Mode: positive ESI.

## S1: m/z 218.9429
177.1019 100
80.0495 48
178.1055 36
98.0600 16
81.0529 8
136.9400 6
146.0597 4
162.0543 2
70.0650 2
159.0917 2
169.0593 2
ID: No confident match or formula. Eluted at 0.7 min.

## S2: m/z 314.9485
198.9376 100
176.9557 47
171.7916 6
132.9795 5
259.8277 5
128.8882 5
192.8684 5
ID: Likely inorganic or metal-containing ion. Eluted at 0.7 min.

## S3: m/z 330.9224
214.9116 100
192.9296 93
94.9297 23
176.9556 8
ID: Likely inorganic or metal-containing ion. Eluted at 0.7 min.

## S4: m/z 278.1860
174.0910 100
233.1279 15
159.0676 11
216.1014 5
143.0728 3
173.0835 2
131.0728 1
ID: Losses from the precursor: C2H7N to 233.1279. Tentative formulas, best first: C15H24N3O2+ (90% of fragment height). The first would be C15H23N3O2 as [M+H]+. Assuming C15H24N3O2+: fragment formulas: 233.1279 C13H17N2O2+, 174.0910 C11H12NO+. Eluted at 0.6 min.

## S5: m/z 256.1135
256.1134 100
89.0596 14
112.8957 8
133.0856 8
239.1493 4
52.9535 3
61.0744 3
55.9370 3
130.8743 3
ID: Fragments with one fitting formula: 133.0856 C6H13O3+, 89.0596 C4H9O2+. Possible markers: 133.0856 (polyethylene glycol unit), 89.0596 (polyethylene glycol unit). Eluted at 0.6 min.

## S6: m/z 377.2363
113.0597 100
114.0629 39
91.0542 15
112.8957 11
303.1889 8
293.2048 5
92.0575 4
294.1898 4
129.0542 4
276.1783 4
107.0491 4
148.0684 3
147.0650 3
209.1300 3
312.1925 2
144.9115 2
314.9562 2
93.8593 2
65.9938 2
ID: Fragments with one fitting formula: 113.0597 C6H9O2+, 91.0542 C7H7+. Possible markers: 91.0542 (benzyl or tropylium). Eluted at 0.5 min.

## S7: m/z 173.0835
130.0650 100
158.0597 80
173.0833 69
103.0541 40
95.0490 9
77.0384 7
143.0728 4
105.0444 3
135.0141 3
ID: Fragments with one fitting formula: 130.0650 C9H8N+, 103.0541 C8H7+. Possible markers: 130.0650 (indole methylene). Eluted at 0.6 min.

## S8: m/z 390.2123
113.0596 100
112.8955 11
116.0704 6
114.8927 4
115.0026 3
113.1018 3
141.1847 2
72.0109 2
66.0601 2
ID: Tentative composition C18H32NO8+. Eluted at 0.6 min.
Annotated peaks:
- 116.0704 = C5H10NO2+
- 113.0596 = C6H9O2+
Possible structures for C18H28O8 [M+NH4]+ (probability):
- C=C(C)C(=O)OCCOC(=O)CCC(=O)OCCOC(=O)C(C)(C)CC 20%
- not listed 80%

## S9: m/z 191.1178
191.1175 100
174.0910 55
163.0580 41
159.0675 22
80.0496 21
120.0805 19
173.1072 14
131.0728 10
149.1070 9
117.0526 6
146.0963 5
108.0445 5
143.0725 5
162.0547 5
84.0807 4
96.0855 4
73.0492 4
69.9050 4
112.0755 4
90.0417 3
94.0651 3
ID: C11H15N2O+; most likely C11H14N2O as [M+H]+. No structure assigned. Likely class: Indoles and derivatives. Eluted at 0.6 min.
Annotated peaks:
- 191.1175 = precursor
- 174.0910 = C11H12NO+
- 173.1072 = C11H13N2+
- 159.0675 = C10H9NO+•
- 149.1070 = C9H13N2+
- 146.0963 = C10H12N+
- 131.0728 = C9H9N+•
- 120.0805 = C8H10N+
- 112.0755 = C6H10NO+
- 108.0445 = C6H6NO+
- 94.0651 = C6H8N+
- 84.0807 = C5H10N+
- 80.0496 = C5H6N+

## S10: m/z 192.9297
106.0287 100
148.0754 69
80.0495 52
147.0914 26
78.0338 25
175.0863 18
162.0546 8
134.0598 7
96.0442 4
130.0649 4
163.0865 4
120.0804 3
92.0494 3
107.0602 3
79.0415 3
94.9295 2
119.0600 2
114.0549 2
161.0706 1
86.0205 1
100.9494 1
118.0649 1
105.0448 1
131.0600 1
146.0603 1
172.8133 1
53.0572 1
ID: Unknown. Eluted at 0.7 min.

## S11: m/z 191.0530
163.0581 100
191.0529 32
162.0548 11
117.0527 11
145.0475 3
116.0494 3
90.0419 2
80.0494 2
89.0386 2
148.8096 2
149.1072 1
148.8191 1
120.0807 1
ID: Composition C10H8NO3+; not identified further. What was isolated is the M+1 isotope of that ion. Eluted at 0.7 min.

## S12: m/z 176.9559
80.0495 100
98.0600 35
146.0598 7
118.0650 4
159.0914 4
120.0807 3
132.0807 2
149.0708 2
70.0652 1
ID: No annotation. Eluted at 0.7 min.

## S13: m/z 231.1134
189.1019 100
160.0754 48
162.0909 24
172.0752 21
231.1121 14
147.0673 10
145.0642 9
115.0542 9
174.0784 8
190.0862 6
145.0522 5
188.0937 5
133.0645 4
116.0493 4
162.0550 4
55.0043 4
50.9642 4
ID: Tentative composition C13H15N2O2+. This spectrum alone may not be enough to confirm it. Eluted at 0.6 min.
Annotated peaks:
- 231.1121 = precursor
- 190.0862 = C11H12NO2+
- 189.1019 = C11H13N2O+
- 172.0752 = C11H10NO+
- 162.0909 = C10H12NO+
- 162.0550 = C9H8NO2+
- 160.0754 = C10H10NO+
- 147.0673 = C9H9NO+•
- 145.0642 = C10H9O+
- 133.0645 = C9H9O+
- 116.0493 = C8H6N+
- 115.0542 = C9H7+

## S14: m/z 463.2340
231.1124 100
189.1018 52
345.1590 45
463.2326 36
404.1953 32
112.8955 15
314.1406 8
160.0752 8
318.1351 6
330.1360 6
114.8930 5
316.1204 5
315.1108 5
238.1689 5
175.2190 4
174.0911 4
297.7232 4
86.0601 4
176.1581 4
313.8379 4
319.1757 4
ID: [M+H]+ of C26H30N4O4; a weak lead is COc1ccc2[nH]c(-c3[nH]c4ccc(OC)cc4c3CCNC(C)=O)c(CCNC(C)=O)c2c1 or something close to it. Likely class: Indoles and derivatives. Eluted at 0.6 min.
Annotated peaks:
- 463.2326 = precursor
- 404.1953 = C24H26N3O3+
- 345.1590 = C22H21N2O2+
- 231.1124 = C13H15N2O2+
- 189.1018 = C11H13N2O+
- 174.0911 = C11H12NO+
- 160.0752 = C10H10NO+
- 86.0601 = C4H8NO+
Possible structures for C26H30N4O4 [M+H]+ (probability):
- COc1ccc2[nH]c(-c3[nH]c4ccc(OC)cc4c3CCNC(C)=O)c(CCNC(C)=O)c2c1 31%
- not listed 69%

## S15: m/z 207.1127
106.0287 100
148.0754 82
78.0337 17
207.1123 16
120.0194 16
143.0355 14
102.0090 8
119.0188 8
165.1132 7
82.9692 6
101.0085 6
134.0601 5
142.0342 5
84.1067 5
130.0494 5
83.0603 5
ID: C11H15N2O2+; most likely C11H14N2O2 as [M+H]+. No structure assigned. Likely class: Organooxygen compounds. Eluted at 0.7 min.
Annotated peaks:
- 207.1123 = precursor
- 148.0754 = C9H10NO+
- 143.0355 = C9H5NO+•
- 134.0601 = C8H8NO+
- 106.0287 = C6H4NO+
- 83.0603 = C4H7N2+
- 78.0337 = C5H4N+
Possible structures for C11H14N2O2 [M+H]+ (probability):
- N-methyl-N-(4-oxo-4-pyridin-3-ylbutyl)formamide, CN(C=O)CCCC(=O)c1cccnc1 44%
- not listed 56%

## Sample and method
MS platform: Thermo Fusion
Material: metabolite standards
Run type: standard
Method: positive ion mode
Title: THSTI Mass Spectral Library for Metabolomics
